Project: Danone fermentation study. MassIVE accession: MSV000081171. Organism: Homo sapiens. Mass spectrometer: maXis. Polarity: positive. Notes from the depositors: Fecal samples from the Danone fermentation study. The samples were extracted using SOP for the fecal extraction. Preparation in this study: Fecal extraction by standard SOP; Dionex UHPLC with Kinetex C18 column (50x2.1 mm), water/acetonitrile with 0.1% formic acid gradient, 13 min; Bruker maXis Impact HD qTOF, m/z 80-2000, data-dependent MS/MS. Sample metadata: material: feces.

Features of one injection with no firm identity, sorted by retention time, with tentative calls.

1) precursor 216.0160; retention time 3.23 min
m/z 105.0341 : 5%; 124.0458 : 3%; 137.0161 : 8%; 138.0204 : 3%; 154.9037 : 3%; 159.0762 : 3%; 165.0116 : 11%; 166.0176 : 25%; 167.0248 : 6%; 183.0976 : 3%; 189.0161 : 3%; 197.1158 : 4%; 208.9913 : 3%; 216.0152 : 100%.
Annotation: No formula scored well. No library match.

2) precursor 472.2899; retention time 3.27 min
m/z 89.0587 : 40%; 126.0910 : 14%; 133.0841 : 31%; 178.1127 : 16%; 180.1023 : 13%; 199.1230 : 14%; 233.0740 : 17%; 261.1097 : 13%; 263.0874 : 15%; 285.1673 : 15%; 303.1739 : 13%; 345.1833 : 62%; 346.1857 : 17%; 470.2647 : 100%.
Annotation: Best ion formula, uncertain: C24H42NO8+. This scan alone may not settle the call. Much of the strong signal is not assigned to this ion.

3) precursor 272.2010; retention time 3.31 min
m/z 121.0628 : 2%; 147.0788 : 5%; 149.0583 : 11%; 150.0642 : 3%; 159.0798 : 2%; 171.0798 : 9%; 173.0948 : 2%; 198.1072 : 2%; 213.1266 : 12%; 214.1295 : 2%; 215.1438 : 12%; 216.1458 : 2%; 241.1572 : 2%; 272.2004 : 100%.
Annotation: Losses from the precursor: CH5N to 241.1572, C3H9N to 213.1266. Composition C18H26NO+; not identified further. This scan alone may not settle the call.

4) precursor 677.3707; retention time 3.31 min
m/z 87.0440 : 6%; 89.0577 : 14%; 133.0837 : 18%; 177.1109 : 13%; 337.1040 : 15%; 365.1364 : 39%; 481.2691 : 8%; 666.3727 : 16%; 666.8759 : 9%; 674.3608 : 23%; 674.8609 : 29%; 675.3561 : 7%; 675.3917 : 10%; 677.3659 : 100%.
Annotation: Fragments with one fitting formula: 87.0440 C4H7O2+. No formula scored well. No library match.

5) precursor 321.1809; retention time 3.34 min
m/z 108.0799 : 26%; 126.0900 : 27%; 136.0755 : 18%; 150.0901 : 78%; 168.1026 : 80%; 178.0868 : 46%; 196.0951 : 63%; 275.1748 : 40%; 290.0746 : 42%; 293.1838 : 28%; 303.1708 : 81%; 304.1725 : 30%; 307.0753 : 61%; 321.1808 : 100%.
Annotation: Losses from the precursor: CH2O2 to 275.1748. Best ion formula, uncertain: C17H25N2O4+.

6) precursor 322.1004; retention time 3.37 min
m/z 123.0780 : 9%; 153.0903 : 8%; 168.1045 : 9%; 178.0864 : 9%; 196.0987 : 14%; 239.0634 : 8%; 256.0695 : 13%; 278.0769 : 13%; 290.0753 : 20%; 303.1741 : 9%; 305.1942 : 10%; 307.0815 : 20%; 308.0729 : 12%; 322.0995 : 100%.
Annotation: Best ion formula, uncertain: C15H14F2N3O3+. This scan alone may not settle the call.

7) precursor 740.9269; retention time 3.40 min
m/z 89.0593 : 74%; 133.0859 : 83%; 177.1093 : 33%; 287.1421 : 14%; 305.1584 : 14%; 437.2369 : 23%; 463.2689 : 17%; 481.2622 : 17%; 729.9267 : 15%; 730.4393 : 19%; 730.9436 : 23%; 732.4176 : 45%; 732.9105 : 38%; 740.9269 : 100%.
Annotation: Fragments with one fitting formula: 133.0859 C6H13O3+, 89.0593 C4H9O2+. No formula scored well. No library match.

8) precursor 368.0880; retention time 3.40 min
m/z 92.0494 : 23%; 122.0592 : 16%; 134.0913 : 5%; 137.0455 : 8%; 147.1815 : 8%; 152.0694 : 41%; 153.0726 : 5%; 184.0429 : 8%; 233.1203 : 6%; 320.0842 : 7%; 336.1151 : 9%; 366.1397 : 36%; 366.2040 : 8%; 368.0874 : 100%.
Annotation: Losses from the precursor: CH4S to 320.0842. Tentatively Pantoprazole sulfide, COc1ccnc(CSc2nc3ccc(OC(F)F)cc3[nH]2)c1OC (C16H15F2N3O3S, [M+H]+). Estimated probability 0.51.
Ranked candidates for C16H15F2N3O3S [M+H]+: Pantoprazole sulfide, COc1ccnc(CSc2nc3ccc(OC(F)F)cc3[nH]2)c1OC: 51%; something else: 49%

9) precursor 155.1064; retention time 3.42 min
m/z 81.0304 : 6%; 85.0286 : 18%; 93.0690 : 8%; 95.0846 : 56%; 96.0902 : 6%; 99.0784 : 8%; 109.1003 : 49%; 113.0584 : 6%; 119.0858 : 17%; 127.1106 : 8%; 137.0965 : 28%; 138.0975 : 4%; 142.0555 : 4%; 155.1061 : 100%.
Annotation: Losses from the precursor: H2O to 137.0965, 2 H2O to 119.0858, CH2O2 to 109.1003, C2H4O2 to 95.0846. Likely formula C9H14O2 ([M+H]+, ion C9H15O2+). Estimated probability 0.90.
Ranked candidates for C9H14O2 [M+H]+: 5-pent-1-enyloxolan-2-one, CCCC=CC1CCC(=O)O1: 14%; 5-(3-methylbut-1-enyl)oxolan-2-one, CC(C)C=CC1CCC(=O)O1: 4%; something else: 82%

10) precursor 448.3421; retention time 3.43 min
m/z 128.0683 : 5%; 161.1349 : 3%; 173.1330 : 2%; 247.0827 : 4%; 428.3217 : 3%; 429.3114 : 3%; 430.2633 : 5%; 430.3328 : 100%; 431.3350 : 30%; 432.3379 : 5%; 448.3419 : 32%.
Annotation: Composition C27H46NO4+; not identified further. This scan alone may not settle the call.

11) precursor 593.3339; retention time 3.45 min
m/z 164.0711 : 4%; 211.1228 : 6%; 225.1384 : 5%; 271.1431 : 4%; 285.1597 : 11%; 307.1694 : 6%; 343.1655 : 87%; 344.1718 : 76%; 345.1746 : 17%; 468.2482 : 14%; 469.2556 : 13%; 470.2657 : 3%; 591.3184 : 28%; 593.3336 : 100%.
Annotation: Likely formula C33H44N4O6 ([M+H]+, ion C33H45N4O6+).

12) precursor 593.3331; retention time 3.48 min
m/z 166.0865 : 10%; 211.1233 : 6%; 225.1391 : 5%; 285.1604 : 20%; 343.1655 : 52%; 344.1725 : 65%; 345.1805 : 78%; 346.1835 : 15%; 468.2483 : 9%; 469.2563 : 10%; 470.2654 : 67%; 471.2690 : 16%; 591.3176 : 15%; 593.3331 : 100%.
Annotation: Likely formula C33H44N4O6 ([M+H]+, ion C33H45N4O6+). Estimated probability 0.84.
Ranked candidates for C33H44N4O6 [M+H]+: CCC1=C(C)C(=O)NC1CC1=NC(=Cc2[nH]c(CC3NC(=O)C(CC)C3C)c(C)c2CCC(=O)O)C(CCC(=O)O)=C1C (in silico): 12%; CCC=C(C)C(Cc1[nH]c(C=C2N=C(CC3NC(=O)C(C)=C3CC)C(C)=C2CCC(=O)O)c(CCC(=O)O)c1C)NC=O: 4%; something else: 84%

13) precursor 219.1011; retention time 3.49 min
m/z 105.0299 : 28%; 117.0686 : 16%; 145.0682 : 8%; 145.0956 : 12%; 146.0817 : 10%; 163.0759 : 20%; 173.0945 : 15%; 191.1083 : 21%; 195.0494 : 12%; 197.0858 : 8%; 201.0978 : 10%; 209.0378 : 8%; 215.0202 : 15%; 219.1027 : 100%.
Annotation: Losses from the precursor: CH2O2 to 173.0945. No formula scored well. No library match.

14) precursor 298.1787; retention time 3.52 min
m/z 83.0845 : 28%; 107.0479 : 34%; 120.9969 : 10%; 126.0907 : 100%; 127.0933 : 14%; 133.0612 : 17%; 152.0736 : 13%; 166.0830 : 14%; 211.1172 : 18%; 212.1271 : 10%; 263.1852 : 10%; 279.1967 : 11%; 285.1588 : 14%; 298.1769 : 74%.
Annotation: Best ion formula, uncertain: C17H25NNaO2+. This scan alone may not settle the call. Estimated probability 0.69.
Ranked candidates for C17H25NO2 [M+Na]+: Menthyl anthranilate, CC1CCC(C(C)C)C(OC(=O)c2ccccc2N)C1: 13%; something else: 87%

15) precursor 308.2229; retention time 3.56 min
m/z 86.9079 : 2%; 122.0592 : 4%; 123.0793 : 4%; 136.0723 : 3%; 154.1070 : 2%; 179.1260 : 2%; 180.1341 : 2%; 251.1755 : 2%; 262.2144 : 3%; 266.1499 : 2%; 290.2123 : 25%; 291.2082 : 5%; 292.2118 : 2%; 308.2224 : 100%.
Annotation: Losses from the precursor: H2O to 290.2123. Composition C18H30NO3+; not identified further. This scan alone may not settle the call.

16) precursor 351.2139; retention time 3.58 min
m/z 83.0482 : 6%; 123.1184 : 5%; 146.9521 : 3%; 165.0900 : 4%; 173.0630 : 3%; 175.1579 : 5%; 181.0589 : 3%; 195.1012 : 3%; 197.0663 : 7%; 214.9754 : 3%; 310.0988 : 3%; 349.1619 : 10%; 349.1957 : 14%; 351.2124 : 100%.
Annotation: Best ion formula, uncertain: C18H32NaO5+. This scan alone may not settle the call.

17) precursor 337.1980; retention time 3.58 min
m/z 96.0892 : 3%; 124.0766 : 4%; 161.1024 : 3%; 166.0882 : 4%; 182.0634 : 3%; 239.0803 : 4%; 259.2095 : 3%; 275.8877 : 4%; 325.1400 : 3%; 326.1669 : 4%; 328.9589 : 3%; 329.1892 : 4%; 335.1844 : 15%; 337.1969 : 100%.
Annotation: Best ion formula, uncertain: C15H25N6O3+. This scan alone may not settle the call.

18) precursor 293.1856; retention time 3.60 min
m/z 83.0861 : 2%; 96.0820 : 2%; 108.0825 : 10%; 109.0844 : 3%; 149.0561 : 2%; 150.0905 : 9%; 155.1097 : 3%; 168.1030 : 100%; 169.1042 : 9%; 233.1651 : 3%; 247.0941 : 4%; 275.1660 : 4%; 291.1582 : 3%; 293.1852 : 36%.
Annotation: Best ion formula, uncertain: C16H25N2O3+. This scan alone may not settle the call.

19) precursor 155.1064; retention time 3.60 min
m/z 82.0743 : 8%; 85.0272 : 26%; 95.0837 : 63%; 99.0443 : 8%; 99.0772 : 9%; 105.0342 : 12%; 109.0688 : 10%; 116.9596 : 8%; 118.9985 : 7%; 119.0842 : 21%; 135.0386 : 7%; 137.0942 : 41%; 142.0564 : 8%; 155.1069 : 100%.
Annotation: Losses from the precursor: 2 H2O to 119.0842, C4H8 to 99.0443. Composition C9H15O2+; not identified further. This scan alone may not settle the call.

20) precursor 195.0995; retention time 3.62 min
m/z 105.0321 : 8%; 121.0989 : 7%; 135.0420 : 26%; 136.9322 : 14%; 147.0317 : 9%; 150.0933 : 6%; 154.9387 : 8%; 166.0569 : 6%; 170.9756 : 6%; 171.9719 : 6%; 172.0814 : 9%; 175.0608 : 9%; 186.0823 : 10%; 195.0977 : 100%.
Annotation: Losses from the precursor: C2H2O3 to 121.0989. Best ion formula, uncertain: C9H16NaO3+. This scan alone may not settle the call.

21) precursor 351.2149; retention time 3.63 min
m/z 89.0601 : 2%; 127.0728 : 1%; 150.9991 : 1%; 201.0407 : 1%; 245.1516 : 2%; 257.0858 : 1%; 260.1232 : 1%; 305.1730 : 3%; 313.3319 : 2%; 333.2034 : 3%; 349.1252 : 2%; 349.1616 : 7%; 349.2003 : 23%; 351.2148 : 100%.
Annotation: Losses from the precursor: H2O to 333.2034, C2H6O to 305.1730. Best ion formula, uncertain: C18H32NaO5+. This scan alone may not settle the call.

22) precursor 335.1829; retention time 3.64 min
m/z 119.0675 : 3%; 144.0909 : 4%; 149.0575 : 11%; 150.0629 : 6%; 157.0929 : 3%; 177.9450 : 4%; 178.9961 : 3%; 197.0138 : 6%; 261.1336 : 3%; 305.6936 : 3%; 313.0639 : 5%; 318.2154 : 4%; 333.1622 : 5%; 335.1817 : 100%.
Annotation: Best ion formula, uncertain: C17H28NaO5+. Another ion of the same compound would help confirm this.

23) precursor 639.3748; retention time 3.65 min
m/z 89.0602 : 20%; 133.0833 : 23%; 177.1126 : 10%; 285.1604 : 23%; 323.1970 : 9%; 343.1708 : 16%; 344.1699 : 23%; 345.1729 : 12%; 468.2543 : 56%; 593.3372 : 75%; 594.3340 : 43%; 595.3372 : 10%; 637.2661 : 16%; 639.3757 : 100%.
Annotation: Composition C35H51N4O7+; not identified further. This scan alone may not settle the call.

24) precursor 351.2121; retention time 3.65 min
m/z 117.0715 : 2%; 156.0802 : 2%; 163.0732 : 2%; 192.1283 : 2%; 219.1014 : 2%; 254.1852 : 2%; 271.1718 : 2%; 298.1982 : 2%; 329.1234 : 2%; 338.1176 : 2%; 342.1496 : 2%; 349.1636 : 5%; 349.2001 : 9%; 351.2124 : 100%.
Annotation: No formula scored well. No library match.

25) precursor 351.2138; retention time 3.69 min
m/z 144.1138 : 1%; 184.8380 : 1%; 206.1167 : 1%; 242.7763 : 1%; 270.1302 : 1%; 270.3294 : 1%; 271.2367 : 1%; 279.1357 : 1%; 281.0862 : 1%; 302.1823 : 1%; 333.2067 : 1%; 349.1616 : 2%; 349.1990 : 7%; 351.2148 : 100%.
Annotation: Best ion formula, uncertain: C18H32NaO5+. This scan alone may not settle the call.

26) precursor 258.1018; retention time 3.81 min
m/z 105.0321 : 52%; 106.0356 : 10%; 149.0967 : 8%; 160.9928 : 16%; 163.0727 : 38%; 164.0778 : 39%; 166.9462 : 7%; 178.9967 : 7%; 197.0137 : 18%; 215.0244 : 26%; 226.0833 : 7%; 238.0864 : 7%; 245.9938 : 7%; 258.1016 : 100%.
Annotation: Probably not a sample metabolite as such: calcium adduct ion, CaC10H20NO4+. Estimated probability 0.52.

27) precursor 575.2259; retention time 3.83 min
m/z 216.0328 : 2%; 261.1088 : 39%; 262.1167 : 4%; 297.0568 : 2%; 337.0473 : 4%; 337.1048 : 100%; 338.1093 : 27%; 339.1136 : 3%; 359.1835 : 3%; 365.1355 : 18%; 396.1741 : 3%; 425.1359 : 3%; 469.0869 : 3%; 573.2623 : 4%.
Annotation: Best ion formula, uncertain: C31H36NaO9+.

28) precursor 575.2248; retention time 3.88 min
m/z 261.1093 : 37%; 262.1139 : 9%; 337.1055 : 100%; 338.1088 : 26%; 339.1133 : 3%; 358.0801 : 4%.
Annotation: Best ion formula, uncertain: C31H36NaO9+. Estimated probability 0.60.

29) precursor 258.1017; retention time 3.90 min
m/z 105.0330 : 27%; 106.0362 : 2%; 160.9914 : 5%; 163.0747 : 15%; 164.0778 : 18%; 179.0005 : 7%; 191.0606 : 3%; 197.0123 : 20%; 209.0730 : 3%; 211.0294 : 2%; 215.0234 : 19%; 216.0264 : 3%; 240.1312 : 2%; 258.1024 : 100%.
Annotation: Probably not a sample metabolite as such: calcium adduct ion, CaC10H20NO4+. Estimated probability 0.52.
